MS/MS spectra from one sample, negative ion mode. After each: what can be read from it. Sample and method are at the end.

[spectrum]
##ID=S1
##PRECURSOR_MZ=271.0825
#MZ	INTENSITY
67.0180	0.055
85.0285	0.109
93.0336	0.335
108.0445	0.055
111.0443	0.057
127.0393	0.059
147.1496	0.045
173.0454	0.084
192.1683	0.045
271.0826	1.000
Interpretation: Ranked ion formulas (unconfirmed): C12H15O7-, score 0.55; C13H11N4O3-, score 0.43. The first would be C12H16O7 as [M-H]-. If C12H15O7-: fragments: 173.0454 C7H9O5-, 127.0393 C6H7O3-, 111.0443 C6H7O2-, 93.0336 C6H5O-, 85.0285 C4H5O2-, 67.0180 C4H3O-. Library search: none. Retention 1.8 min. Energy setting: 57.

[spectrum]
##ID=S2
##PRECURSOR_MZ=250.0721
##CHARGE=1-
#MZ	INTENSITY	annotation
57.0050	0.061
72.9642	0.069
88.0395	1.000	C3H6NO2-
114.0192	0.074	C4H4NO3-
115.0031	0.110	C4H3O4- (*C(CC(=O)O)C(=O)O)
132.0296	0.962	C4H6NO4- (*NC(CC(=O)O)C(=O)O)
136.8222	0.067
211.0080	0.071
250.0720	0.416	C12H12NO5- (precursor)
Interpretation: [M-H]- of C12H13NO5, probably Phenylacetylaspartic acid, O=C(O)CC(NC(=O)Cc1ccccc1)C(=O)O. Confidence 0.84. Retention 1.8 min. Energy setting: 57.
Structure candidates for C12H13NO5 [M-H]-, most likely first: Phenylacetylaspartic acid, O=C(O)CC(NC(=O)Cc1ccccc1)C(=O)O, p=84%; none of these, p=16%

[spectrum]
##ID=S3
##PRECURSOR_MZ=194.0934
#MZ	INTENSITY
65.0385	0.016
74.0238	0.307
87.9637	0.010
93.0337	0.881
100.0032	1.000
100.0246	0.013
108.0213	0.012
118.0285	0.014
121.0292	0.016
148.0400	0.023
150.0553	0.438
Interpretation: No formula scored well. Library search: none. The spectrum may be mixed. Retention 1.8 min. Energy setting: 57.

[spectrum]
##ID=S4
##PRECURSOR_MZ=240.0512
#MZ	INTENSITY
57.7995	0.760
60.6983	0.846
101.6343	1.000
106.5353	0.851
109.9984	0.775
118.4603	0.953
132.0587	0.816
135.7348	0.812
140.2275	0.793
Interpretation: Ion formula probably C10H10NO6-. A better scan would help confirm this. Some main peaks are unassigned, so the spectrum may be mixed. Retention 1.8 min. Energy setting: 57.

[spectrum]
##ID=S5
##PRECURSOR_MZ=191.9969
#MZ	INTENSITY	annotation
53.9087	0.036
79.9564	1.000
80.9642	0.793	HO3S-
104.9314	0.037
112.0395	0.296	C5H6NO2- (loss of SO3)
153.1437	0.038
191.9966	0.583	C5H6NO5S- (precursor)
Interpretation: Ion C5H6NO5S-, likely [M-H]- of C5H7NO5S; structure open. Confidence 0.85. Retention 1.8 min. Energy setting: 57.
Structure candidates for C5H7NO5S [M-H]-, most likely first: 2,3-dihydroxy-1H-pyridine-2-sulfonic acid, O=S(=O)(O)C1(O)NC=CC=C1O, p=7%; (2,4-dioxopyrrolidin-1-yl)methanesulfonic acid, O=C1CC(=O)N(CS(=O)(=O)O)C1, p=6%; C=C(CO)C(C#N)OS(=O)(=O)O (in silico), p=3%; none of these, p=84%

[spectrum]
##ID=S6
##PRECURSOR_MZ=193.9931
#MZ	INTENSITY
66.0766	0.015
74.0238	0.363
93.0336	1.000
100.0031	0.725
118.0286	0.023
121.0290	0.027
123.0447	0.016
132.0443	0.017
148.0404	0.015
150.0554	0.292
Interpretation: Ion formula probably C5H6NO5S-. What was isolated is the M+2 isotope of that ion. The spectrum may be mixed. Retention 1.8 min. Energy setting: 57.

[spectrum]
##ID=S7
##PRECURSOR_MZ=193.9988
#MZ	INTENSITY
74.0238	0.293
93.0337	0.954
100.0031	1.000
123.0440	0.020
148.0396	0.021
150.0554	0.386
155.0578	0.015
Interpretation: No formula scored well. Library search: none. The spectrum may be mixed. Retention 1.8 min. Energy setting: 57.

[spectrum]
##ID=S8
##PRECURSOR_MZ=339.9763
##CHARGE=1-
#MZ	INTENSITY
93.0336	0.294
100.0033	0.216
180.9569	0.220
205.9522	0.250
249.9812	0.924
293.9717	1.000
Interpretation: Mass differences fit CH2O2 to 293.9717. No formula scored well. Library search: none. Retention 1.8 min. Energy setting: 57.

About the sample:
Instrument: Thermo Q Exactive HF hybrid Orbitrap
Medium: Brain Heart Infusion
Run type: medium control
Material: bacterial growth medium
This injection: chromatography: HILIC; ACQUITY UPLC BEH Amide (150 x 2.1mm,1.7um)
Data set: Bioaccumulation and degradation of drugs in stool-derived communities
